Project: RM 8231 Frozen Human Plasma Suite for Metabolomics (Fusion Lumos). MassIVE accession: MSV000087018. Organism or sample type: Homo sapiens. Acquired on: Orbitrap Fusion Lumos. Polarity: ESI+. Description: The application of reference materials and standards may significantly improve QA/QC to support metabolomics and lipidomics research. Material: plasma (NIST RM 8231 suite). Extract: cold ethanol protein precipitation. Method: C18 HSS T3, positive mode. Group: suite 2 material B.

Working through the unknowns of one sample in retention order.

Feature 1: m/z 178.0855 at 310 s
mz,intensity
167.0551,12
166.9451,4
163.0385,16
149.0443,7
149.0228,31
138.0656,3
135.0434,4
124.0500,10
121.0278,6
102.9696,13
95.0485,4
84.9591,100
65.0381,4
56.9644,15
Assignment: Composition C10H12NO2+; not identified further. A better scan would help confirm this. Some main peaks are unassigned, so the spectrum may be mixed.

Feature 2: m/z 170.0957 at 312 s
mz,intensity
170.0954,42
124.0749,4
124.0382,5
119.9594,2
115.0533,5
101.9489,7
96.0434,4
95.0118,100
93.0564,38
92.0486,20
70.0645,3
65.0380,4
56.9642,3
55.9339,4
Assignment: Composition C12H12N+; not identified further.

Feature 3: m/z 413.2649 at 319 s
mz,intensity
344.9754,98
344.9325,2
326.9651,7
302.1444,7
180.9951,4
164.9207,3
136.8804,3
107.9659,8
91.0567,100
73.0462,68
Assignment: Composition C24H38NaO4+; not identified further. A better scan would help confirm this. Some main peaks are unassigned, so the spectrum may be mixed.

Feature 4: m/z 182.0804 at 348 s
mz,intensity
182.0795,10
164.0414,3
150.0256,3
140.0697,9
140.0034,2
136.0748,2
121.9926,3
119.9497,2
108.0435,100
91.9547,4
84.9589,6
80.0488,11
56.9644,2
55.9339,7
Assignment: Ion C9H12NO3+, likely [M+H]+ of C9H11NO3; structure open.
Candidates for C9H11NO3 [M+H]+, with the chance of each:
  N-(4-hydroxy-3-methoxyphenyl)acetamide, COc1cc(NC(C)=O)ccc1O, p=15%
  not listed, p=85%
Assigned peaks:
  80.0488 = C5H6N+ (loss of C4H6O3)
  108.0435 = C6H6NO+ (loss of C3H6O2)
  140.0697 = C7H10NO2+ (loss of C2H2O)
  182.0795 = C9H12NO3+ (precursor)

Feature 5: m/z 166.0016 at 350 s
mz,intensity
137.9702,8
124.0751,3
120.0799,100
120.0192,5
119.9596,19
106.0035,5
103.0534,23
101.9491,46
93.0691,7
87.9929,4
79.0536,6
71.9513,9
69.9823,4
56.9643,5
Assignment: Losses from the precursor: C2H6O to 119.9596.

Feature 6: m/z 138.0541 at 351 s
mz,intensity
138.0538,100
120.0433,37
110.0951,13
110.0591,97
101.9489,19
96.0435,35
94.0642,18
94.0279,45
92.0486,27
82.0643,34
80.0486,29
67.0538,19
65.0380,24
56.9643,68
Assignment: [M+H-H2O]+ of C7H9NO3; a weak lead is 1-(2-hydroxyethyl)pyrrole-2-carboxylic acid, O=C(O)c1cccn1CCO or something close to it.
Candidates, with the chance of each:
  1-(2-hydroxyethyl)pyrrole-2-carboxylic acid, O=C(O)c1cccn1CCO as [M+H-H2O]+, p=26%
  4,5-dihydro-1H-pyrano[3,4-b]pyrrol-7-one, O=C1OCCc2cc[nH]c21 as [M+H]+, p=3%
  not listed, p=71%
Assigned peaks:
  65.0380 = C5H5+ (loss of C2H3NO2)
  67.0538 = C5H7+ (loss of C2HNO2)
  80.0486 = C5H6N+ (loss of C2H2O2)
  82.0643 = C5H8N+ (loss of C2O2)
  92.0486 = C6H6N+ (loss of CH2O2)
  94.0279 = C5H4NO+ (loss of C2H4O)
  94.0642 = C6H8N+ (loss of CO2)
  96.0435 = C5H6NO+ (loss of C2H2O)
  110.0591 = C6H8NO+ (loss of CO)
  120.0433 = C7H6NO+ (loss of H2O)
  138.0538 = C7H8NO2+ (precursor)

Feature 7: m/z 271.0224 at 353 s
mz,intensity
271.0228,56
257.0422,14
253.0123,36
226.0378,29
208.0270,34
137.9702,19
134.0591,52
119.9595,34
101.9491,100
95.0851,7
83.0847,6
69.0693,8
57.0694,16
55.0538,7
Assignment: Fragments with one fitting formula: 69.0693 C5H9+, 57.0694 C4H9+, 55.0538 C4H7+.

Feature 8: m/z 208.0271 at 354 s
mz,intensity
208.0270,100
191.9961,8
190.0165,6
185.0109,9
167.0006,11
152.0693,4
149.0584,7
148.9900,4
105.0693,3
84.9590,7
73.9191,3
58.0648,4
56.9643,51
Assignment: Probably not a sample metabolite as such: calcium adduct ion, CaC5H13N2O2Cl+.

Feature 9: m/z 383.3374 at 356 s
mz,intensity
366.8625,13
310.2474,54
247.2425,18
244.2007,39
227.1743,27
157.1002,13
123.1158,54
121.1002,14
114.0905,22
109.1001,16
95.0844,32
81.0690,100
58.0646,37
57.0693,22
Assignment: Tentative formulas, best first: C21H43N4O2+ 0.83. The first would be C21H42N4O2 as [M+H]+. If C21H43N4O2+: fragment formulas: 310.2474 C17H32N3O2+, 244.2007 C12H26N3O2+, 227.1743 C12H23N2O2+, 157.1002 C12H13+, 123.1158 C9H15+, 121.1002 C9H13+, 114.0905 C6H12NO+, 109.1001 C8H13+, 95.0844 C7H11+, 81.0690 C6H9+, 58.0646 C3H8N+, 57.0693 C4H9+.

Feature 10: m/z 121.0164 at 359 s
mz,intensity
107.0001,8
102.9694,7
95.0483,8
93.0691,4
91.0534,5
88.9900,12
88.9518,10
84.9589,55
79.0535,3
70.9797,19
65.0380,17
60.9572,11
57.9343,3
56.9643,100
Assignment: Probably not a sample metabolite as such: calcium adduct ion, CaC2H9O3+.

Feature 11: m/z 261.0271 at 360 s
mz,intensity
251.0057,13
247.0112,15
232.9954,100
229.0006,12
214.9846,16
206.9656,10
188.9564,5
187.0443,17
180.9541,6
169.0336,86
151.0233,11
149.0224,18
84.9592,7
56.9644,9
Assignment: Tentative formulas, best first: C6H15O7P2+ 0.23. Losses from the precursor: C2H4 to 232.9954, CH4O to 229.0006, C2H6O to 214.9846.

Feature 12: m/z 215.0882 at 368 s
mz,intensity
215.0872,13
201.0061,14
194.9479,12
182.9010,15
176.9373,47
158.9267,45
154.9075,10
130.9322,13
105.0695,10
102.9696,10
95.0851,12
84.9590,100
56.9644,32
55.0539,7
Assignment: Likely inorganic or metal-containing ion.

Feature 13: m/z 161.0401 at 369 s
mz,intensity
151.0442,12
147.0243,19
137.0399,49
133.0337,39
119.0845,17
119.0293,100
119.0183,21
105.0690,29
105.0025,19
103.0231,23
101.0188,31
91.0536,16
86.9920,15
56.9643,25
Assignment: Losses from the precursor: C2H2O to 119.0293, C2H4O2 to 101.0188.

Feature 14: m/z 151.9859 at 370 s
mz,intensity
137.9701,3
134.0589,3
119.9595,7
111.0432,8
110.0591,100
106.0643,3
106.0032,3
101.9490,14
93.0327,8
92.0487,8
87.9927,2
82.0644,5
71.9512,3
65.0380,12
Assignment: Not annotated.

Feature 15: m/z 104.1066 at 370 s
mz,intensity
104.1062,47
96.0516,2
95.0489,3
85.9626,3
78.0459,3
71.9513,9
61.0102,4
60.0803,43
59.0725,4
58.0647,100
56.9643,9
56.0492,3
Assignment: [M]+ of C5H14NO; a weak lead is Choline, C[N+](C)(C)CCO or something close to it. Class: Organonitrogen compounds.
Candidates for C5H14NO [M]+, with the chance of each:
  Choline, C[N+](C)(C)CCO, p=45%
  not listed, p=55%
Assigned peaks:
  58.0647 = C3H8N+ (loss of C2H6O)
  60.0803 = C3H10N+ (loss of C2H4O)
  104.1062 = C5H14NO+ (precursor)

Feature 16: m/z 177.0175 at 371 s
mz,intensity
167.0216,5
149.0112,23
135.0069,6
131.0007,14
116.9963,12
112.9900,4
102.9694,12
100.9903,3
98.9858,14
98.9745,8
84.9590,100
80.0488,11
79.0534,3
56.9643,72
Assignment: Probably not a sample metabolite as such: calcium adduct ion, CaC4H8N3ONa+.

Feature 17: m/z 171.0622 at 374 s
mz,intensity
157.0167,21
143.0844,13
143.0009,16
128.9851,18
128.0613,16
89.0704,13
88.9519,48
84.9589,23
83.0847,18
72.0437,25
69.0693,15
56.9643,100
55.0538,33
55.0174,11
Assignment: Tentative composition C6H12NaO4+. Some main peaks are unassigned, so the spectrum may be mixed.

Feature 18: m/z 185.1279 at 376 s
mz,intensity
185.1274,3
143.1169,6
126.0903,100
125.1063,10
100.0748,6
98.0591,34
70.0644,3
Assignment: Likely N-[3-(2-oxopyrrolidin-1-yl)propyl]acetamide, CC(=O)NCCCN1CCCC1=O (C9H16N2O2, [M+H]+). Class: Pyrrolidines.
Candidates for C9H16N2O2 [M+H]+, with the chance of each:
  N-[3-(2-oxopyrrolidin-1-yl)propyl]acetamide, CC(=O)NCCCN1CCCC1=O, p=78%
  not listed, p=22%
Assigned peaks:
  98.0591 = C5H8NO+ (loss of C4H9NO)
  100.0748 = C5H10NO+ (loss of C4H7NO)
  125.1063 = C7H13N2+ (loss of C2H4O2)
  126.0903 = C7H12NO+ (piece *CCCN1CCCC1=O)
  143.1169 = C7H15N2O+ (loss of C2H2O)
  185.1274 = C9H17N2O2+ (precursor)

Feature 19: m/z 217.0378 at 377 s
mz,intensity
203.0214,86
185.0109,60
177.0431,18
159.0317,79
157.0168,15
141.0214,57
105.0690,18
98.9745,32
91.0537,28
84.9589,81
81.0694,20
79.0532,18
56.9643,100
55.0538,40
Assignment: Losses from the precursor: CH4O to 185.0109, C2H4O2 to 157.0168. Fragments with one fitting formula: 81.0694 C6H9+, 79.0532 C6H7+, 55.0538 C4H7+.

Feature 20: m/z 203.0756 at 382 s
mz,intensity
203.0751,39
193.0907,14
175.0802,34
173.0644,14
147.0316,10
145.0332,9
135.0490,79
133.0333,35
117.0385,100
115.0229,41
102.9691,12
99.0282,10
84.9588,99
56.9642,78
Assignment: Losses from the precursor: CO to 175.0802, CH2O to 173.0644.

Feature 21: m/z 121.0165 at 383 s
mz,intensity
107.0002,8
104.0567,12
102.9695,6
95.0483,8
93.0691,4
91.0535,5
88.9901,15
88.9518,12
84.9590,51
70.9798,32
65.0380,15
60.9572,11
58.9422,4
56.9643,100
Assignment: Probably not a sample metabolite as such: calcium adduct ion, CaC2H9O3+.

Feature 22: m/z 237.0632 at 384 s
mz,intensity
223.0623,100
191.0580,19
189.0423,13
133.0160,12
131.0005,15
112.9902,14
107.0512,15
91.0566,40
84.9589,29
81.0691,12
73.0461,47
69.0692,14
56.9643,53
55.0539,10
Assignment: Losses from the precursor: CH2O2 to 191.0580. Fragments with one fitting formula: 81.0691 C6H9+, 69.0692 C5H9+, 55.0539 C4H7+.

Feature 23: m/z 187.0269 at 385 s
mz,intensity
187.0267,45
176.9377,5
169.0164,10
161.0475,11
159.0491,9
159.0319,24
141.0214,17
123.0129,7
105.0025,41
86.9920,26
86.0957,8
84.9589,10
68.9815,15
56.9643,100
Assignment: Likely metal adduct ion.

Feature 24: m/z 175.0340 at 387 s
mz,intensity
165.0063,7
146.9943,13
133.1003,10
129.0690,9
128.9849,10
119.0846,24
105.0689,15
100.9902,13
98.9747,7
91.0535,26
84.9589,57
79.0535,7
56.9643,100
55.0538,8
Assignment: Fragments with one fitting formula: 91.0535 C7H7+, 79.0535 C6H7+. Possible markers: 91.0535 (benzyl or tropylium).

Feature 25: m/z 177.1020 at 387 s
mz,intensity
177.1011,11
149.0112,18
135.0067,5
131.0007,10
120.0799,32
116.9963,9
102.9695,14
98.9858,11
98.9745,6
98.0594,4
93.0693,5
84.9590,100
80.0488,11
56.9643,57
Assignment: Composition C10H13N2O+; not identified further. Some main peaks are unassigned, so the spectrum may be mixed.

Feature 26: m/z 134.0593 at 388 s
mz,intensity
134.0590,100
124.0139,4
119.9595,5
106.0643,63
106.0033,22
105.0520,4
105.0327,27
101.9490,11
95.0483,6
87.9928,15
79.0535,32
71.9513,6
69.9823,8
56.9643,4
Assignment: Ion C8H8NO+, likely [M+H]+ of C8H7NO; structure open. A better scan would help confirm this.
Candidates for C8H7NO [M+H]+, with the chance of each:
  2-Oxindole, O=C1Cc2ccccc2N1, p=32%
  5-hydroxyindole, Oc1ccc2[nH]ccc2c1, p=3%
  indolin-3-one, O=C1CNc2ccccc21, p=3%
  not listed, p=62%
Assigned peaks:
  79.0535 = C6H7+ (loss of C2HNO)
  95.0483 = C6H7O+ (loss of C2HN)
  105.0327 = C7H5O+ (loss of CH3N)
  106.0643 = C7H8N+ (loss of CO)
  134.0590 = C8H8NO+ (precursor)

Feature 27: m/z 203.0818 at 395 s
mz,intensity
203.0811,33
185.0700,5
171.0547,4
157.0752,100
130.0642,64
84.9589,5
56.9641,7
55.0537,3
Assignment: Losses from the precursor: CH2O2 to 157.0752. Fragments with one fitting formula: 157.0752 C10H9N2+, 130.0642 C9H8N+. Possible markers: 130.0642 (indole methylene).

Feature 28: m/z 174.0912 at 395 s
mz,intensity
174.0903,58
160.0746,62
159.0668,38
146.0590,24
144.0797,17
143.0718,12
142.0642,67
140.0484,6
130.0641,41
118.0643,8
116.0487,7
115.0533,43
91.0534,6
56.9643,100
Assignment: Composition C11H12NO+; not identified further.
Assigned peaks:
  91.0534 = C7H7+ (loss of C4H5NO)
  115.0533 = C9H7+ (loss of C2H5NO)
  116.0487 = C8H6N+ (loss of C3H6O)
  118.0643 = C8H8N+ (loss of C3H4O)
  130.0641 = C9H8N+ (loss of C2H4O)
  140.0484 = C10H6N+ (loss of CH6O)
  142.0642 = C10H8N+ (loss of CH4O)
  143.0718 = C10H9N+•
  144.0797 = C10H10N+ (loss of CH2O)
  146.0590 = C9H8NO+ (loss of C2H4)
  159.0668 = C10H9NO+•
  160.0746 = C10H10NO+ (loss of CH2)
  174.0903 = C11H12NO+ (precursor)

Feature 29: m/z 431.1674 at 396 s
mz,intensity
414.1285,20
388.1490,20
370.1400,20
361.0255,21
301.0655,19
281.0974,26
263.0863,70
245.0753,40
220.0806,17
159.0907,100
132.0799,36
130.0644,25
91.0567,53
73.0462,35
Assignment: Tentatively Tryptophan, NC(Cc1c[nH]c2ccccc12)C(=O)O (C11H12N2O2, [2M+Na]+). This ion alone may not settle the call.
Assigned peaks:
  130.0644 = C9H8N+
  132.0799 = C9H10N+
  159.0907 = C10H11N2+
  220.0806 = C9H13N2NaO3+•
  245.0753 = C10H12N3NaO3+•
  263.0863 = C10H14N3NaO4+•
